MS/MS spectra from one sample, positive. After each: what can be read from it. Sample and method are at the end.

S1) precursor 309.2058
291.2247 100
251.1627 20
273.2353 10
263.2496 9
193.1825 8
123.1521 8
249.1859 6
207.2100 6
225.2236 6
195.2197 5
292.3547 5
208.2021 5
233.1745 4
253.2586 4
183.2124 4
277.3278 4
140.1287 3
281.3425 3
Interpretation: Composition C18H29O4+; not identified further. This scan alone may not settle the call. Much of the strong signal is not assigned to this ion. Retention 387 s.

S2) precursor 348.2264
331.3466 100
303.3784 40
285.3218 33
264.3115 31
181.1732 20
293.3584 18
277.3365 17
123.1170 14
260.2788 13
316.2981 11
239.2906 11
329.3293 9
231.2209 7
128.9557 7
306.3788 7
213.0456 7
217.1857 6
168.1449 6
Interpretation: Tentative composition C19H30N3O3+. This scan alone may not settle the call. Retention 378 s.

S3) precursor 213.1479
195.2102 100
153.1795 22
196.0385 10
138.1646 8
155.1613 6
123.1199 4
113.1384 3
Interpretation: Composition C12H21O3+; not identified further. This scan alone may not settle the call. Much of the strong signal is not assigned to this ion. Retention 363 s.

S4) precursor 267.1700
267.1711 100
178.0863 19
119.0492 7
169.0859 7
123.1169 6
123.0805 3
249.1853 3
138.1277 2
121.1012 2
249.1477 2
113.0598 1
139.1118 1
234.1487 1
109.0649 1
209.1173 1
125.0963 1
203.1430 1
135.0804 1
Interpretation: C14H23N2O3+; most likely C14H22N2O3 as [M+H]+. No structure assigned. Estimated probability 0.80. Retention 398 s.
Candidates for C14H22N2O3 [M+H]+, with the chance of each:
CC1(C)CC(NC(=O)c2ccco2)CC(C)(C)N1O: 22%
CC1(C)CC(N2CC(=O)C=CC2=O)CC(C)(C)N1O: 7%
none of these: 71%
Fragment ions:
109.0649 = C7H9O+ (loss of C7H14N2O2)
113.0598 = C6H9O2+ (loss of C8H14N2O)
119.0492 = C8H7O+ (loss of C6H16N2O2)
121.1012 = C9H13+ (loss of C5H10N2O3)
123.0805 = C8H11O+ (loss of C6H12N2O2)
123.1169 = C9H15+ (loss of C5H8N2O3)
125.0963 = C8H13O+ (loss of C6H10N2O2)
135.0804 = C9H11O+ (loss of C5H12N2O2)
138.1277 = C9H16N+ (loss of C5H7NO3)
139.1118 = C9H15O+ (loss of C5H8N2O2)
169.0859 = C9H13O3+ (loss of C5H10N2)
178.0863 = C10H12NO2+ (loss of C4H11NO)
209.1173 = C12H17O3+ (loss of C2H6N2)
267.1711 = C14H23N2O3+ (precursor)

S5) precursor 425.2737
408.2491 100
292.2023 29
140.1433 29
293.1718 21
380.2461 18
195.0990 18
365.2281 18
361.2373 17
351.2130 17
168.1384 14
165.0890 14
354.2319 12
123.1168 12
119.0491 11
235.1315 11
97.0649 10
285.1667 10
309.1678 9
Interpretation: Formula candidates: C21H37N4O5+ (score 0.49, explains 84%). Losses from the precursor: NH3 to 408.2491. Low-mass fragments fit 140.1433 C9H18N+, 123.1168 C9H15+. Retention 379 s.

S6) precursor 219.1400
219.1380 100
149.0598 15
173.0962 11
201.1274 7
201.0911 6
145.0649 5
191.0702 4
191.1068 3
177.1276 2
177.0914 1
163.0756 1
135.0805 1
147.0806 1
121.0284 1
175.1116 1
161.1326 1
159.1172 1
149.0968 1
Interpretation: C14H19O2+; most likely C14H18O2 as [M+H]+. No structure assigned. Estimated probability 0.82. Retention 384 s.
Fragment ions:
121.0284 = C7H5O2+ (loss of C7H14)
135.0805 = C9H11O+ (loss of C5H8O)
145.0649 = C10H9O+ (loss of C4H10O)
147.0806 = C10H11O+ (loss of C4H8O)
149.0598 = C9H9O2+ (loss of C5H10)
149.0968 = C10H13O+ (loss of C4H6O)
159.1172 = C12H15+ (loss of C2H4O2)
161.1326 = C12H17+ (loss of C2H2O2)
163.0756 = C10H11O2+ (loss of C4H8)
173.0962 = C12H13O+ (loss of C2H6O)
175.1116 = C12H15O+ (loss of C2H4O)
177.0914 = C11H13O2+ (loss of C3H6)
177.1276 = C12H17O+ (loss of C2H2O)
191.1068 = C12H15O2+ (loss of C2H4)
201.1274 = C14H17O+ (loss of H2O)
219.1380 = C14H19O2+ (precursor)

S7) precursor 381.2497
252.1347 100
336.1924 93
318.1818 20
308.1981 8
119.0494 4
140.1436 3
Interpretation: Formula candidates: C19H33N4O4+ (score 0.39, explains 100%). Losses from the precursor: C2H7N to 336.1924. Retention 393 s.

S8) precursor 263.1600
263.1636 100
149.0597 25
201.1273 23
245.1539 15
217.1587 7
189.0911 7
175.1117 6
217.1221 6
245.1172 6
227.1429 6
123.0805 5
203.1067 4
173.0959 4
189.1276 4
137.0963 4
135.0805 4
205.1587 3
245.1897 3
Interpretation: No annotation. Retention 397 s.

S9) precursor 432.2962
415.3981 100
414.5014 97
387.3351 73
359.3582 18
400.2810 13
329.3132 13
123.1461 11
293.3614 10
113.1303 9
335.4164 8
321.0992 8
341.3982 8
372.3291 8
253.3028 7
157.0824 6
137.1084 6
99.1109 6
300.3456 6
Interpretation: Tentative composition C23H38N5O3+. Another ion of the same compound would help confirm this. Much of the strong signal is not assigned to this ion. Retention 371 s.

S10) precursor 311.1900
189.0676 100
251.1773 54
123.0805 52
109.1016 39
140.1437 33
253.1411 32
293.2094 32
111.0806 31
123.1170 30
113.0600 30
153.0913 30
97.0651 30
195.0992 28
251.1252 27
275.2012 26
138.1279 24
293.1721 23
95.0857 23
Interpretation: Low-mass fragments fit 140.1437 C9H18N+, 138.1279 C9H16N+, 123.1170 C9H15+, 109.1016 C8H13+, 95.0857 C7H11+. Retention 390 s.

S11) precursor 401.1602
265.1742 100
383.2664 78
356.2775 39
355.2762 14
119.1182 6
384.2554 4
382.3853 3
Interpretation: Tentative composition C22H25O7+. This scan alone may not settle the call. Much of the strong signal is not assigned to this ion. Retention 393 s.

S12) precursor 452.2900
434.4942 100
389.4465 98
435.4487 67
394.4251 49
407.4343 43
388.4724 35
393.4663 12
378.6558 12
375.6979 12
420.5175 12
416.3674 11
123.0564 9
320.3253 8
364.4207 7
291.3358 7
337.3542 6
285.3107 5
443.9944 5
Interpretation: Tentative composition C27H38N3O3+. This scan alone may not settle the call. Much of the strong signal is not assigned to this ion. Retention 410 s.

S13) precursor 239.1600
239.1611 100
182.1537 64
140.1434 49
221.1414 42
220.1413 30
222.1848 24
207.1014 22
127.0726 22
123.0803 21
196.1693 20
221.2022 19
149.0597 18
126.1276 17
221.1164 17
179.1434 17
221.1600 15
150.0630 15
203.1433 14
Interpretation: Unassigned. Retention 398 s.

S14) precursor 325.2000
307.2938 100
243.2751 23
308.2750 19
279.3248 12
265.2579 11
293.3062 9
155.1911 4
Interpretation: Composition C18H29O5+; not identified further. This scan alone may not settle the call. Much of the strong signal is not assigned to this ion. Retention 402 s.

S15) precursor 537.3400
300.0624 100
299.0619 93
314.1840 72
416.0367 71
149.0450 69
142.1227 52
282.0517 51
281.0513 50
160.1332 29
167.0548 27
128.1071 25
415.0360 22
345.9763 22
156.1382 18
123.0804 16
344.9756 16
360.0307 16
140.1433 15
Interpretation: Low-mass fragments fit 140.1433 C9H18N+. Retention 385 s.

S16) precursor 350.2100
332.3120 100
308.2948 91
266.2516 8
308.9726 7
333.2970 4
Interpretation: Tentative composition C23H28NO2+. This scan alone may not settle the call. Much of the strong signal is not assigned to this ion. Retention 394 s.

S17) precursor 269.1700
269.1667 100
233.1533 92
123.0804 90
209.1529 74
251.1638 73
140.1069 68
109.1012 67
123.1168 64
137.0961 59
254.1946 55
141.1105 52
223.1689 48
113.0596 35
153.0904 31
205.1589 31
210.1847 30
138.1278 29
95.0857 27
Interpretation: Low-mass fragments fit 138.1278 C9H16N+, 123.1168 C9H15+, 109.1012 C8H13+, 95.0857 C7H11+. Retention 363 s.

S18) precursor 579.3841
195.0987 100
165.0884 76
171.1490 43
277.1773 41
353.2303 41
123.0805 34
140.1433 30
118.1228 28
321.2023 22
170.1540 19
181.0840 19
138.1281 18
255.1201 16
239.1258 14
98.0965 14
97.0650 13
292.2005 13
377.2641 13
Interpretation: Low-mass fragments fit 140.1433 C9H18N+, 138.1281 C9H16N+, 118.1228 C6H16NO+, 98.0965 C6H12N+. Retention 403 s.

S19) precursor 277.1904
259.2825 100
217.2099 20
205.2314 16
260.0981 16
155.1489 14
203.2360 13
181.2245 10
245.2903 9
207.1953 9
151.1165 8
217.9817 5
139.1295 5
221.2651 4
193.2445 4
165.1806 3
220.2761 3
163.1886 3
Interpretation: Tentative composition C16H25N2O2+. This scan alone may not settle the call. Much of the strong signal is not assigned to this ion. Retention 389 s.

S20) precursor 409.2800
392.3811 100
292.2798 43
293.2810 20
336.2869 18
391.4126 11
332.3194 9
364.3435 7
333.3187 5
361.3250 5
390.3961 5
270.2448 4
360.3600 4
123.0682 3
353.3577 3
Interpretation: Tentative composition C21H37N4O4+. Another ion of the same compound would help confirm this. Much of the strong signal is not assigned to this ion. Retention 371 s.

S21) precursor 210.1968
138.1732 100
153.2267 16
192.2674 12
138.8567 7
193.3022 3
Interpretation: Composition C12H24N3+; not identified further. This scan alone may not settle the call. Much of the strong signal is not assigned to this ion. Retention 397 s.

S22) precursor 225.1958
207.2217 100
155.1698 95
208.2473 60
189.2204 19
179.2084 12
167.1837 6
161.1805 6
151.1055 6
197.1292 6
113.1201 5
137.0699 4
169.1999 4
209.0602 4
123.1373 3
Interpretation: Composition C13H25N2O+; not identified further. This scan alone may not settle the call. Much of the strong signal is not assigned to this ion. Retention 379 s.

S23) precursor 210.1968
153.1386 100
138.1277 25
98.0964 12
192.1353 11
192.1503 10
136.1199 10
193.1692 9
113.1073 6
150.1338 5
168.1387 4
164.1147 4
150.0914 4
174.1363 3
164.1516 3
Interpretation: Tentative composition C12H24N3+. This spectrum alone may not be enough to confirm it. Estimated probability 0.83. Retention 397 s.
Fragment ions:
98.0964 = C6H12N+ (loss of C6H12N2)
113.1073 = C6H13N2+ (loss of C6H11N)
138.1277 = C9H16N+ (loss of C3H8N2)
153.1386 = C9H17N2+ (loss of C3H7N)
193.1692 = C12H21N2+ (loss of NH3)

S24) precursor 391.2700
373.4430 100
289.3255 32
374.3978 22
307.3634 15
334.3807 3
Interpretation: Composition C21H35N4O3+; not identified further. This scan alone may not settle the call. Much of the strong signal is not assigned to this ion. Retention 366 s.

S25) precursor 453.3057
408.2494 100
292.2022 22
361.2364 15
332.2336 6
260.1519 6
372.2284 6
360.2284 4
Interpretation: Formula candidates: C23H41N4O5+ (score 0.14, explains 100%). Losses from the precursor: C2H7N to 408.2494. Retention 381 s.

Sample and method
Source: Homo sapiens
MS platform: LTQ Orbitrap Velos
Method: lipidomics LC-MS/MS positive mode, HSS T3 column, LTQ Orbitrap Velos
Material: primary human airway epithelial cells
Time: 48 h
Treatment: icMERS-CoV infection
Data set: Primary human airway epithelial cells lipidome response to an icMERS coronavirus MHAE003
